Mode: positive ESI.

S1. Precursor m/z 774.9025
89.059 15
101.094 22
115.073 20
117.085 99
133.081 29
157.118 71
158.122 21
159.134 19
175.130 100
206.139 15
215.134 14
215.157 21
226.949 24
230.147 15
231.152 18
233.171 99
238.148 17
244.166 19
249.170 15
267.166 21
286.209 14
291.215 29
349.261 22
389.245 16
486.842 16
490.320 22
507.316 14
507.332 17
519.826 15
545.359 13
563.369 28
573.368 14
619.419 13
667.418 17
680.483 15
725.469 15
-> By mass alone: 89.059 C4H9O2+. Often a marker: 89.059 (polyethylene glycol unit); isomers are possible. tR 731 s.

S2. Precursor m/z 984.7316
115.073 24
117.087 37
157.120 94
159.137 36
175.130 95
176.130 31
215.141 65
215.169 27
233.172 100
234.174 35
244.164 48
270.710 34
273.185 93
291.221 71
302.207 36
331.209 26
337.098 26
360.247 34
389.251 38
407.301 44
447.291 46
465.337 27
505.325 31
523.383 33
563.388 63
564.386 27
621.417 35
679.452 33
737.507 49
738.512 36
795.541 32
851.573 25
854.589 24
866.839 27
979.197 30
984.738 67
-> By mass alone: 159.137 C9H19O2+. tR 711 s.

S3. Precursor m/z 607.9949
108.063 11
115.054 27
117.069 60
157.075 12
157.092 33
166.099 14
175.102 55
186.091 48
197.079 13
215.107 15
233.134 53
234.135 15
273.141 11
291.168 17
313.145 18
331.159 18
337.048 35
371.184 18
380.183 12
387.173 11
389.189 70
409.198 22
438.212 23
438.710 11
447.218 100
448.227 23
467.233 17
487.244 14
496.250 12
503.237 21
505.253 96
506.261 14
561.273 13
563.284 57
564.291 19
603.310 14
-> By mass alone: 117.069 C9H9+, 108.063 C3H10NO3+. tR 639 s.

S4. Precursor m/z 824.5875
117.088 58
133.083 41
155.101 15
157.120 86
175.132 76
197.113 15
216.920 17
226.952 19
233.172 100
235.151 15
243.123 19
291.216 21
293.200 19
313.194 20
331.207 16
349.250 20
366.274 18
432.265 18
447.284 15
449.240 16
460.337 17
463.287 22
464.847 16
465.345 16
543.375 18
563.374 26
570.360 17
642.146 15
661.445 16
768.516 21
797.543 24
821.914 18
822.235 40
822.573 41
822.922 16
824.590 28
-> Neutral losses: C4H8 to 768.516. tR 719 s.

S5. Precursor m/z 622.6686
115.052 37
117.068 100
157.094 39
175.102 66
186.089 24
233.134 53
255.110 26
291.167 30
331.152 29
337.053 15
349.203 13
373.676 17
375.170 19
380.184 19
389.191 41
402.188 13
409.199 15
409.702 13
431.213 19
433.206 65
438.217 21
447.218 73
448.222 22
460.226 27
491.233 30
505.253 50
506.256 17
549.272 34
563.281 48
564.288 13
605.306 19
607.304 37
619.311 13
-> By mass alone: 117.068 C9H9+, 115.052 C9H7+. tR 638 s.

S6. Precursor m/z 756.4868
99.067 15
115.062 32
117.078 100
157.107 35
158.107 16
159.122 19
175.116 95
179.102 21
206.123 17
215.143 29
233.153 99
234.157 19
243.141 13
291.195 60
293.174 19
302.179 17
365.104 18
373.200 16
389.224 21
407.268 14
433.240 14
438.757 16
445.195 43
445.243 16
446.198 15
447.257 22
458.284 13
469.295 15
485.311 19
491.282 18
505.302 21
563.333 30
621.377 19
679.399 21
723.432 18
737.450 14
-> Tentative composition C40H70NO12+. (p = 0.68). tR 645 s.
Assigned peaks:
- 158.107: C12H14+•
- 291.195: C21H25N+•
- 293.174: C20H23NO+•
- 365.104: C14H21O11+
- 373.200: C25H27NO2+•
- 389.224: C30H29+
- 407.268: C31H35+
- 433.240: C21H37O9+
- 447.257: C25H37NO6+•
- 458.284: C24H42O8+•
- 469.295: C22H45O10+
- 563.333: C28H51O11+
- 621.377: C31H57O12+
- 679.399: C37H59O11+ loss of C3H11NO

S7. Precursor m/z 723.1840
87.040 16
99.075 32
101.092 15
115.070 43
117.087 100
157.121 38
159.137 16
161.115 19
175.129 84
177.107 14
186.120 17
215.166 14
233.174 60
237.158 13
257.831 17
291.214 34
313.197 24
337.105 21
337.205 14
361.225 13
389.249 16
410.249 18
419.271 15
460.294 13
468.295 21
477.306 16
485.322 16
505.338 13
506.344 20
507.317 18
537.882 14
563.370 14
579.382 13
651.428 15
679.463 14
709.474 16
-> By mass alone: 159.137 C9H19O2+, 157.121 C9H17O2+. tR 675 s.

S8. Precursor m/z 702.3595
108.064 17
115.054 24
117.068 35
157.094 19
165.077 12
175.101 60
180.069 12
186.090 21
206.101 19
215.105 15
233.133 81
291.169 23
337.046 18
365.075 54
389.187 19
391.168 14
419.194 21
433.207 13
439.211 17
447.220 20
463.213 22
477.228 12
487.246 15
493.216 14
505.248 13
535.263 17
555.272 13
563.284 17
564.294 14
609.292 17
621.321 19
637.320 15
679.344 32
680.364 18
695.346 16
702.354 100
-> By mass alone: 117.068 C9H9+, 115.054 C9H7+, 108.064 C3H10NO3+. tR 631 s.

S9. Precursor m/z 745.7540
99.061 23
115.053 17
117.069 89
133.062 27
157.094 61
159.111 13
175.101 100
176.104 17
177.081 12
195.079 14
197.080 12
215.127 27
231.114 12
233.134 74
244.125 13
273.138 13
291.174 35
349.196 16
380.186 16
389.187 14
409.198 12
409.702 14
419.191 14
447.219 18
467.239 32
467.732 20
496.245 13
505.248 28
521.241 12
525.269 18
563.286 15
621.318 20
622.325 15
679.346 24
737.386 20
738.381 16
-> By mass alone: 117.069 C9H9+, 115.053 C9H7+. tR 641 s.

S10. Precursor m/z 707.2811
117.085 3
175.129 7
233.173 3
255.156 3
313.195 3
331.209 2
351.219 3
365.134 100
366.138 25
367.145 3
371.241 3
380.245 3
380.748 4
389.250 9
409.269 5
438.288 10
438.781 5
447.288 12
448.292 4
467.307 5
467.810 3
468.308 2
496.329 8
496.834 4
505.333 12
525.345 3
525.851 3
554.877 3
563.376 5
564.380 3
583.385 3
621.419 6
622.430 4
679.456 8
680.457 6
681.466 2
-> Tentative composition C40H44NaO10+. (p = 0.57). tR 787 s.
Assigned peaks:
- 438.288: C32H38O+•

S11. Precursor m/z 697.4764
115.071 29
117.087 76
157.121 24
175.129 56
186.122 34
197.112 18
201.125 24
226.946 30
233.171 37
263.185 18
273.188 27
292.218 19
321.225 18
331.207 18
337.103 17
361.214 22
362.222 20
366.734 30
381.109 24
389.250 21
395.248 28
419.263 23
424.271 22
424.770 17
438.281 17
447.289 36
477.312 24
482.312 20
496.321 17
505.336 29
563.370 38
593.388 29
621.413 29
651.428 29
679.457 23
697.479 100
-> Neutral losses: H2O to 679.457, C2H6O to 651.428. By mass alone: 157.121 C9H17O2+. tR 693 s.

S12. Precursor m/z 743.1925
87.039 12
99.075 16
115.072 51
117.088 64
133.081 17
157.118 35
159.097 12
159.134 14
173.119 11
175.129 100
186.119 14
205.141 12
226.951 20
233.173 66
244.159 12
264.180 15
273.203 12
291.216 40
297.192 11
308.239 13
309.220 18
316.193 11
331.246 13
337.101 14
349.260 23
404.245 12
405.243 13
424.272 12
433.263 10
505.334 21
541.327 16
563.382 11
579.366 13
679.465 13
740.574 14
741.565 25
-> Tentative composition C36H35N6O8S2+. (p = 0.57). tR 615 s.
Assigned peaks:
- 173.119: C12H15N+•

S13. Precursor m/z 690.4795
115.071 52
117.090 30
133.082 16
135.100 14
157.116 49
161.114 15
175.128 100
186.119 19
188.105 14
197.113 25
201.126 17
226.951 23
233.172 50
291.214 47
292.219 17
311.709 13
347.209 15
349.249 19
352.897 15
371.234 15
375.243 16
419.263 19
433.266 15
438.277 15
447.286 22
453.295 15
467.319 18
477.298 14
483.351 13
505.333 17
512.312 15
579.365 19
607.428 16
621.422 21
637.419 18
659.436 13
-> By mass alone: 135.100 C6H15O3+, 117.090 C6H13O2+. tR 655 s.

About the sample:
Species: Mus musculus
Acquired on: maXis
Preparation in this study: Feces extracted overnight in 70:30 methanol-water, homogenized; C18 HPLC or UPLC with water-acetonitrile 0.1% formic acid gradient; Bruker maXis qTOF, positive-ion data-dependent MS/MS.
Sample metadata: strain: C57BL/6NHsd; material: feces
Project: Letrozole Treated Mice Fecal Metabolome
